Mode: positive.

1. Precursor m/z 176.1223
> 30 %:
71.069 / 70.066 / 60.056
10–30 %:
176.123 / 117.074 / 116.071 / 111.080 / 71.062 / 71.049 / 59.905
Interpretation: Ion formula C6H15N4O2+; adduct and structure open. What was isolated is the M+1 isotope of that ion. RT = 517 s Collision energy 35.

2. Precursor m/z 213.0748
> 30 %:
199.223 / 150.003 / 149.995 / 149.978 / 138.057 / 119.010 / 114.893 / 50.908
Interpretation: Ion formula C6H14KN4O2+; adduct and structure open. Another ion of the same compound would help confirm this. Some main peaks are unassigned, so the spectrum may be mixed. The spectrum may be mixed. RT = 519 s Collision energy 35.

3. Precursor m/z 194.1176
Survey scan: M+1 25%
> 30 %:
194.118 [C11H16NO2+ precursor] / 135.045 [C8H7O2+ (loss of C3H9N)] / 107.049 [C7H7O+ (loss of C4H9NO)] / 59.049 [C3H7O+]
10–30 %:
150.006 / 149.998 / 149.975 / 149.961 / 110.072 / 58.065 [C3H8N+]
Interpretation: Ion formula C11H16NO2+; adduct and structure open. This scan alone may not settle the call. (p = 0.98). RT = 530 s Collision energy 35.
Chance of each structure for C11H16NO2 [M]+: (4-carboxyphenyl)methyl-trimethylazanium, C[N+](C)(C)Cc1ccc(C(=O)O)cc1 0.41 | other 0.59

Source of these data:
Source: Vibrio cholerae
Mass spectrometer: Thermo Fusion Orbitrap
This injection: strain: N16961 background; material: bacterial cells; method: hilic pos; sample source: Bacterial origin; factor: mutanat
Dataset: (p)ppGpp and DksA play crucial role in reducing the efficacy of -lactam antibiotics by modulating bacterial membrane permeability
